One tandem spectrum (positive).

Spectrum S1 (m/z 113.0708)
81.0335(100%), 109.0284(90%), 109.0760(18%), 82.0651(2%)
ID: C5H9N2O+; most likely C5H8N2O as [M+H]+. No structure assigned. Some main peaks are unassigned, so the spectrum may be mixed.
